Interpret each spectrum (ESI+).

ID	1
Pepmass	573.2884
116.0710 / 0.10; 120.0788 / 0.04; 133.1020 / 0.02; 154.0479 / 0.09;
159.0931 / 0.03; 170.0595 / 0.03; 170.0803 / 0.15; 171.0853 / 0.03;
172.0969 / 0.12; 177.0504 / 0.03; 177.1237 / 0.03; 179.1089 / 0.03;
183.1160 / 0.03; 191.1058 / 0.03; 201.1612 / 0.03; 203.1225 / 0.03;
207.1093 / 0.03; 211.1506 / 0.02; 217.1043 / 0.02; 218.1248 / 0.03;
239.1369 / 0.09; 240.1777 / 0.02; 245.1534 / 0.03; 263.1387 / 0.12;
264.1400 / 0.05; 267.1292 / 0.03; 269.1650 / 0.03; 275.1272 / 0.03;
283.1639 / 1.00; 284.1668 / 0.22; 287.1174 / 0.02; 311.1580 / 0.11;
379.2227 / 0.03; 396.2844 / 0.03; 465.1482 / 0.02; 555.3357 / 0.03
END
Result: Tentative composition C29H41N4O8+. This scan alone may not settle the call. Confidence 0.71. It comes off at 5.1 min.
Assigned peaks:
  116.0710: C5H10NO2+
  170.0803: C8H12NO3+
  172.0969: C8H14NO3+
  263.1387: C14H19N2O3+
  283.1639: C14H23N2O4+

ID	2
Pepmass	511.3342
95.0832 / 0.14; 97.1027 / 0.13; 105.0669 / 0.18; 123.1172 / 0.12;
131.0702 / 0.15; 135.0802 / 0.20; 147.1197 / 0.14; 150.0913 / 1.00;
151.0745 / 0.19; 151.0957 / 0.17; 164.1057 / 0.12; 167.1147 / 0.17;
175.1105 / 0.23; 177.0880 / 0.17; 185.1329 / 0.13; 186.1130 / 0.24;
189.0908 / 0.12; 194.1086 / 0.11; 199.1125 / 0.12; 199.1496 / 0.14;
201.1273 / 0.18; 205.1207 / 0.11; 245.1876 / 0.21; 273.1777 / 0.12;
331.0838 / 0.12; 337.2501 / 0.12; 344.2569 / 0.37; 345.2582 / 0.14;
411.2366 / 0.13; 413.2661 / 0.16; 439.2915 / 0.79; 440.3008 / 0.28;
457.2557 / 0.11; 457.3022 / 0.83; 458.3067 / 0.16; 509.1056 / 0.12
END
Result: C27H47N2O7+; most likely C27H46N2O7 as [M+H]+. No structure assigned. This scan alone may not settle the call. Confidence 0.73. It comes off at 5.0 min.
Assigned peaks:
  123.1172: C9H15+
  131.0702: C6H11O3+
  135.0802: C9H11O+
  150.0913: C9H12NO+
  151.0745: C9H11O2+
  185.1329: C14H17+
  186.1130: C9H16NO3+
  189.0908: C12H13O2+
  194.1086: C15H14+•
  199.1125: C14H15O+
  201.1273: C14H17O+
  344.2569: C22H34NO2+
  411.2366: C22H35O7+
  413.2661: C21H37N2O6+ (loss of C6H10O)
  439.2915: C24H41NO6+•
  440.3008: C24H42NO6+ (loss of C3H5NO)
  457.3022: C24H43NO7+•

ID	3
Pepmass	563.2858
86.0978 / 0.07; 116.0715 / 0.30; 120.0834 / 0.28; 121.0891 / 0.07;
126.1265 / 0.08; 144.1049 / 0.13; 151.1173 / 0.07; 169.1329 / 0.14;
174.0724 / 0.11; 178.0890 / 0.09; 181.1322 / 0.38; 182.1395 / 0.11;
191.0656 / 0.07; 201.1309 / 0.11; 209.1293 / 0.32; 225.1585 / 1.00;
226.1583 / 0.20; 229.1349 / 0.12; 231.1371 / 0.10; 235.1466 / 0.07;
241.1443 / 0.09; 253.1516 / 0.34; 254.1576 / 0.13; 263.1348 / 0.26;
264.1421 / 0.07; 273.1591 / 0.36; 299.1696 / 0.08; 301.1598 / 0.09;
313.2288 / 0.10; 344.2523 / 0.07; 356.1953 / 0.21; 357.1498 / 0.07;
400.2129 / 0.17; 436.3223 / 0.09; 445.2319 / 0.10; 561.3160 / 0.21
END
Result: Tentative composition C28H43N4O6S+. Confidence 0.53. It comes off at 4.9 min.
Assigned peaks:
  116.0715: C5H10NO2+
  120.0834: C5H14NS+
  169.1329: C9H17N2O+
  178.0890: C7H16NO2S+
  191.0656: C6H11N2O5+
  201.1309: C11H21OS+
  209.1293: C11H17N2O2+
  226.1583: C16H20N+
  231.1371: C15H19O2+
  235.1466: C10H23N2O2S+
  263.1348: C9H19N4O5+
  264.1421: C15H22NOS+
  273.1591: C16H21N2O2+
  301.1598: C22H21O+
  356.1953: C20H26N3O3+
  400.2129: C23H30NO5+
  445.2319: C24H33N2O6+

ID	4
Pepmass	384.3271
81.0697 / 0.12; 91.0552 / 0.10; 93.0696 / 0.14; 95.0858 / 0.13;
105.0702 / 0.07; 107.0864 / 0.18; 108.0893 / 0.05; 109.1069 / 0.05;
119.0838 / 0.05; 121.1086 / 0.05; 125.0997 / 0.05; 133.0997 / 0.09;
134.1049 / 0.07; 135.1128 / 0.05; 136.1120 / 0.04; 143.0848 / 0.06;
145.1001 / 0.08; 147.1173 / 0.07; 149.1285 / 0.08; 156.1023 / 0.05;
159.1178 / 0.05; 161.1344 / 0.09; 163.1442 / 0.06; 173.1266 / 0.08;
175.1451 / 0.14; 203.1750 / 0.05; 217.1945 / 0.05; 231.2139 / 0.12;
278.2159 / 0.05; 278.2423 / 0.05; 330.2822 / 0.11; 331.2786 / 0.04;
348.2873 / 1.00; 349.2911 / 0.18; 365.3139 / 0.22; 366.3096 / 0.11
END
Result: Small ions: 163.1442 C7H19N2O2+, 156.1023 C8H14NO2+, 149.1285 C6H17N2O2+, 147.1173 C11H15+, 143.0848 C11H11+, 135.1128 C5H15N2O2+, 105.0702 C8H9+, 95.0858 C7H11+, 93.0696 C7H9+, 81.0697 C6H9+. It comes off at 5.1 min.

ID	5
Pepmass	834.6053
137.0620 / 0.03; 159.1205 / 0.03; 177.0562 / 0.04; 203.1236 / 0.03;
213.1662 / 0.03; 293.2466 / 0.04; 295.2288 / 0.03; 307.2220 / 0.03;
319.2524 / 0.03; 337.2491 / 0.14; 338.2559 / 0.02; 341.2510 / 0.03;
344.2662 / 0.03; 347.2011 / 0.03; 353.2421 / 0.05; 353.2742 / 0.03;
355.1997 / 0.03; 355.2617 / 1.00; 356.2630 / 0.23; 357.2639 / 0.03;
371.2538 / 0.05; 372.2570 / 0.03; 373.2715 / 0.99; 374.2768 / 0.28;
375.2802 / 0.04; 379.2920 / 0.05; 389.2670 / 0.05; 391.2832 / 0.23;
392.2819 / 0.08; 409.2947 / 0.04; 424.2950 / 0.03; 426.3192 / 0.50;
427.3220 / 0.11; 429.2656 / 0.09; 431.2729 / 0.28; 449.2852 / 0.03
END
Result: The ion is C48H84NO10+. It comes off at 5.0 min.

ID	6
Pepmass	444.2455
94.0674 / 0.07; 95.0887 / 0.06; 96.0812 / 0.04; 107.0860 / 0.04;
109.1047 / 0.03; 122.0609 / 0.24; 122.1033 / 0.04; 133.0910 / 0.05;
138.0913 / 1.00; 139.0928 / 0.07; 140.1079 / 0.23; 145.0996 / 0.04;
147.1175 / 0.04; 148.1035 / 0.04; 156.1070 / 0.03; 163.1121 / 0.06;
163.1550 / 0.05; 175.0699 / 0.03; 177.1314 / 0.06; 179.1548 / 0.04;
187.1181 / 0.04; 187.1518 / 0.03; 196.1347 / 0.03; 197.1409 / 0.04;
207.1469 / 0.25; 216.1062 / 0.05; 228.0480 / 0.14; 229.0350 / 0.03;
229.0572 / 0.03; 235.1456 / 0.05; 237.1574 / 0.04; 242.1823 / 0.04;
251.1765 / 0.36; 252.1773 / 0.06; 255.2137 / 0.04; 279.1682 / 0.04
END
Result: Small ions: 163.1550 C6H19N4O+, 163.1121 C11H15O+, 138.0913 C8H12NO+. It comes off at 5.2 min.

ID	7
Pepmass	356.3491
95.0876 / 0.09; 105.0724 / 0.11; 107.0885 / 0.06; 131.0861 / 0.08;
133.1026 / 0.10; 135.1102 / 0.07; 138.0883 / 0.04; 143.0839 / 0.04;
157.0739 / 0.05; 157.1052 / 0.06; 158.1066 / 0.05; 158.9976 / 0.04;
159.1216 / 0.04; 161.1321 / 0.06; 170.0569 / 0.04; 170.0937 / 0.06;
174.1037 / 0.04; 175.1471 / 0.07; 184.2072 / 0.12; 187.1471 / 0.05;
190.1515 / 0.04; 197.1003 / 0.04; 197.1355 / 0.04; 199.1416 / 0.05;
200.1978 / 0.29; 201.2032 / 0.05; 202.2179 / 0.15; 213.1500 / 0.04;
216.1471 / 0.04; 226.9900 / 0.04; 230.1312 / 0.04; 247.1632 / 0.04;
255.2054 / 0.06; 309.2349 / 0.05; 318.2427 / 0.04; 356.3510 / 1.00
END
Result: Tentative composition C22H46NO2+. It comes off at 4.8 min.

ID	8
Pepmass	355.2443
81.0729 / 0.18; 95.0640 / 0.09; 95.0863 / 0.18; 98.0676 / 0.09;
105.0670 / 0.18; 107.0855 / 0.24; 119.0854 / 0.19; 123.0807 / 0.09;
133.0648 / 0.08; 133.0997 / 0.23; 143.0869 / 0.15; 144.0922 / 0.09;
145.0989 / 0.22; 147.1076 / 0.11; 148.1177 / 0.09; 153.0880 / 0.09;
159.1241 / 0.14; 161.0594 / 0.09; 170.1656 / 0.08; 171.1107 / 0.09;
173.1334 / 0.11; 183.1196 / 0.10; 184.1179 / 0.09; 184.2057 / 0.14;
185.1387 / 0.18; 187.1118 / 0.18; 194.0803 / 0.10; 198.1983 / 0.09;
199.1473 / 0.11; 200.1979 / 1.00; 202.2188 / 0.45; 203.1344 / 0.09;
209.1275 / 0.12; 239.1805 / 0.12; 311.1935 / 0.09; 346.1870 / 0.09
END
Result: Small ions: 159.1241 C6H15N4O+, 123.0807 C8H11O+, 119.0854 C9H11+, 107.0855 C8H11+. It comes off at 4.9 min.

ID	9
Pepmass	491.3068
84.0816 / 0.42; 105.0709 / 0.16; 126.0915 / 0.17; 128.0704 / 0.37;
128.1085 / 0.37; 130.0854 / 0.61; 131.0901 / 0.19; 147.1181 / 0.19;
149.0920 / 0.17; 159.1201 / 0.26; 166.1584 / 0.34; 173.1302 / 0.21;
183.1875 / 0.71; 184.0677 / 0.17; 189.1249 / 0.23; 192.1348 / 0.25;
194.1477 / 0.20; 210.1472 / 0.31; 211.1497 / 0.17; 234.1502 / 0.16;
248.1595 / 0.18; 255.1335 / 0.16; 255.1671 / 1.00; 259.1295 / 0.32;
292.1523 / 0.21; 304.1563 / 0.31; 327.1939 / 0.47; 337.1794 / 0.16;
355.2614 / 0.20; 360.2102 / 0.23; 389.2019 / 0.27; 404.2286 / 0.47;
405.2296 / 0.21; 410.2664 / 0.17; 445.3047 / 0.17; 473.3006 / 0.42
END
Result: Tentative composition C27H43N2O6+. This scan alone may not settle the call. It comes off at 5.1 min.

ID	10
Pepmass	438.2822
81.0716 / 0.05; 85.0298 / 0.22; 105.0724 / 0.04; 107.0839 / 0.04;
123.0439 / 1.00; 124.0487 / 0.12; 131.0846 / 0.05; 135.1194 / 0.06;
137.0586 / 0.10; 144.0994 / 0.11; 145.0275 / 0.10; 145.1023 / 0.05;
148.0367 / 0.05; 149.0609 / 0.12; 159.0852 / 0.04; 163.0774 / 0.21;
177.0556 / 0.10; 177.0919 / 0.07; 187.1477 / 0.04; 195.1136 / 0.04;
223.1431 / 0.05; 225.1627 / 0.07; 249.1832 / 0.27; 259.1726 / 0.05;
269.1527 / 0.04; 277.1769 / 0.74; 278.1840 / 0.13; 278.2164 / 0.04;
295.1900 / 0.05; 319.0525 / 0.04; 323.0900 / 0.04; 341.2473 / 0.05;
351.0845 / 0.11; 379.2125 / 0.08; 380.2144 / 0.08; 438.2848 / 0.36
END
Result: Tentative composition C24H40NO6+. This scan alone may not settle the call. It comes off at 4.9 min.

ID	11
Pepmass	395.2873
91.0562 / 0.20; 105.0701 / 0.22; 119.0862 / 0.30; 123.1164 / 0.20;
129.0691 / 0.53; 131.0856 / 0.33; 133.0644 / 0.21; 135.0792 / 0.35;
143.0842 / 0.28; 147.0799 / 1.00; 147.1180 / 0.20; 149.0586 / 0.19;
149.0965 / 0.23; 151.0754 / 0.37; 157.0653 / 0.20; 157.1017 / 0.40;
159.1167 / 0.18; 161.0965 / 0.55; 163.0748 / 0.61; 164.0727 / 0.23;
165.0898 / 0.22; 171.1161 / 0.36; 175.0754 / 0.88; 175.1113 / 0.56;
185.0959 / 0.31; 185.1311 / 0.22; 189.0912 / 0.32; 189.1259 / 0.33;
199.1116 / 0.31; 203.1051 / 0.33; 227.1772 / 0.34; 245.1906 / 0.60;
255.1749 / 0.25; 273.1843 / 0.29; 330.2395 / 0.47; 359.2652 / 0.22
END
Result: Tentative formulas, best first: C22H39N2O4+ (score 0.56, explains 68%). If right, neutral C22H38N2O4, [M+H]+. If C22H39N2O4+: peaks explained: 245.1906 C17H25O+, 199.1116 C14H15O+, 189.0912 C12H13O2+, 185.0959 C13H13O+, 175.1113 C12H15O+, 175.0754 C11H11O2+, 171.1161 C13H15+, 163.0748 C10H11O2+, 161.0965 C11H13O+, 159.1167 C12H15+, 157.1017 C12H13+, 157.0653 C11H9O+, 151.0754 C9H11O2+, 149.0965 C10H13O+, 149.0586 C9H9O2+, 147.0799 C10H11O+, 133.0644 C9H9O+, 131.0856 C10H11+, 129.0691 C10H9+, 123.1164 C9H15+, 119.0862 C9H11+, 105.0701 C8H9+. It comes off at 5.0 min.

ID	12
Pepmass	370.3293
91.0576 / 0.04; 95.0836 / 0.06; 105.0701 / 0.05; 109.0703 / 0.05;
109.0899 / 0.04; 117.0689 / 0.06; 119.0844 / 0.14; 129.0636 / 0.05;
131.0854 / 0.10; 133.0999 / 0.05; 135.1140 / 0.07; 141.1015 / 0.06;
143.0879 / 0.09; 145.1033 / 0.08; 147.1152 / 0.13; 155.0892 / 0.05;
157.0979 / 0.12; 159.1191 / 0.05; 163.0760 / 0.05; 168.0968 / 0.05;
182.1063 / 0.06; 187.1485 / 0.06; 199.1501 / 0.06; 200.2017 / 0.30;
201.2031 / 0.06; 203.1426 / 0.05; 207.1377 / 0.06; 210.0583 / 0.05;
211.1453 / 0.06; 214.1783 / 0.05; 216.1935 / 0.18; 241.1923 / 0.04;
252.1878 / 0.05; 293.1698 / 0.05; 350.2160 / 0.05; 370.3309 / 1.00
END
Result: Tentative composition C22H44NO3+. It comes off at 4.8 min.

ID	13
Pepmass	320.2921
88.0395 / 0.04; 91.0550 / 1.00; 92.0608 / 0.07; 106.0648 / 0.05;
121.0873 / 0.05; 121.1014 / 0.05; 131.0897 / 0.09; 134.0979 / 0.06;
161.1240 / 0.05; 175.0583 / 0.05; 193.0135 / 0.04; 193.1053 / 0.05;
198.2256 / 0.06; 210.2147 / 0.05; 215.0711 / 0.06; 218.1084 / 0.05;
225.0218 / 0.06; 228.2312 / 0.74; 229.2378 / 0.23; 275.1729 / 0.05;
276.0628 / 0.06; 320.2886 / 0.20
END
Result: The ion is C21H38NO+. This scan alone may not settle the call. Confidence 0.92. It comes off at 5.0 min.
Possible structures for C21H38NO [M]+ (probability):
  benzyl-(2-hydroxydodecyl)-dimethylazanium, CCCCCCCCCCC(O)C[N+](C)(C)Cc1ccccc1 (0.30)
  none of these (0.70)
Assigned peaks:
  91.0550: C7H7+
  106.0648: C7H8N+
  121.1014: C9H13+
  228.2312: C14H30NO+ (loss of C7H8)

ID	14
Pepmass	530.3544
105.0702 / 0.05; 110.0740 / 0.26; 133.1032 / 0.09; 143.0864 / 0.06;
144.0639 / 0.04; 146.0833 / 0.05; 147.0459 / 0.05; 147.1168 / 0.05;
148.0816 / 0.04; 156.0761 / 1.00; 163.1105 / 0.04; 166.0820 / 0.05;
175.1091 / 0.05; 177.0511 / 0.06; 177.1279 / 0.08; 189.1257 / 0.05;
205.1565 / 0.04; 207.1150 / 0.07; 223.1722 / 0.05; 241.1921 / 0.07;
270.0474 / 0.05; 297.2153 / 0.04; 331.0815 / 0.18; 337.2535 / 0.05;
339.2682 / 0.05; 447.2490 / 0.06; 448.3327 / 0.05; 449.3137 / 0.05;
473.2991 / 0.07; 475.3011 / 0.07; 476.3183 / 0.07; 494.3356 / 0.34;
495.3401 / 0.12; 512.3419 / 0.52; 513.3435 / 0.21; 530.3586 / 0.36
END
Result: [M+H]+ of C30H47N3O5; probably His-CDCA, CC(CCC(=O)NC(Cc1cnc[nH]1)C(=O)O)C1CCC2C3C(O)CC4CC(O)CCC4(C)C3CCC12C or a near isomer. Likely class: Steroids and steroid derivatives. This scan alone may not settle the call. Confidence 0.72. It comes off at 4.9 min.
Assigned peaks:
  105.0702: C8H9+
  143.0864: C11H11+
  147.1168: C11H15+
  156.0761: C6H10N3O2+
  166.0820: C4H12N3O4+
  177.0511: C5H9N2O5+
  177.1279: C12H17O+
  337.2535: C24H33O+
  339.2682: C24H35O+
  448.3327: C29H42N3O+ (loss of CH6O4)
  473.2991: C27H41N2O5+ (loss of C3H7N)
  494.3356: C30H44N3O3+ (loss of 2 H2O)
  530.3586: C30H48N3O5+ (precursor)

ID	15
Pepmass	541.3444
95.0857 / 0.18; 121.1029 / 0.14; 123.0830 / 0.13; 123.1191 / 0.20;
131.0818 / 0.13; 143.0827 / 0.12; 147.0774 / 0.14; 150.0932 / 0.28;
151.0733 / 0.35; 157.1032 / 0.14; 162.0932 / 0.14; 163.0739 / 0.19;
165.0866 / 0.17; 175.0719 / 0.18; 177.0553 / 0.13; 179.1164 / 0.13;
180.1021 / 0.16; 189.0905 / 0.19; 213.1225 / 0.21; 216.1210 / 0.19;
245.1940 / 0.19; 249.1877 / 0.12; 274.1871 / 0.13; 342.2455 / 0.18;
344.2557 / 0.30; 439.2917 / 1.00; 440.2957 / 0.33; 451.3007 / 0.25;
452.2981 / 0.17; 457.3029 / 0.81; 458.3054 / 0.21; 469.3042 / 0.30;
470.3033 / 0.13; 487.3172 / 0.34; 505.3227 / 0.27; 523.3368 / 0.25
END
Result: Tentative composition C28H49N2O8+. Confidence 0.75. It comes off at 4.9 min.
Assigned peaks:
  95.0857: C7H11+
  131.0818: C5H11N2O2+
  165.0866: C5H13N2O4+
  175.0719: C6H11N2O4+
  177.0553: C10H9O3+
  180.1021: C10H14NO2+
  189.0905: C12H13O2+
  213.1225: C10H17N2O3+
  439.2917: C24H41NO6+•
  451.3007: C21H43N2O8+ (loss of C7H6)
  457.3029: C24H43NO7+•
  469.3042: C28H41N2O4+ (loss of H8O4)
  487.3172: C28H43N2O5+ (loss of 3 H2O)
  523.3368: C28H47N2O7+ (loss of H2O)

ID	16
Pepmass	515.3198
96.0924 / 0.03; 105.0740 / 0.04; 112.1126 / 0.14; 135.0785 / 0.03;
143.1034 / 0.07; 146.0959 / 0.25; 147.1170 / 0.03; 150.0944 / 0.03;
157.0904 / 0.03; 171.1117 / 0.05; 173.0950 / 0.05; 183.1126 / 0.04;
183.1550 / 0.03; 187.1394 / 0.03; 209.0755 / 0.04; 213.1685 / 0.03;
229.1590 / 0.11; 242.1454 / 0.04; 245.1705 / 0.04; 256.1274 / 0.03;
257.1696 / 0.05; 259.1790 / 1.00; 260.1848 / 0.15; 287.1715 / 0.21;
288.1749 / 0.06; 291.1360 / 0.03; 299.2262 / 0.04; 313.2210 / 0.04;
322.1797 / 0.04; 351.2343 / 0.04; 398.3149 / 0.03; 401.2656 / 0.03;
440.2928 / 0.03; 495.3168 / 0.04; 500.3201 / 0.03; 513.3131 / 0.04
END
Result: C28H43N4O5+; most likely C28H42N4O5 as [M+H]+. No structure assigned. It comes off at 5.1 min.

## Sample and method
Species: Mus musculus
Instrument: maXis 4G
Treatment: vehicle
Material: feces
Extract: methanol-water (7:3)
Dataset: Bile acids gavage experiment
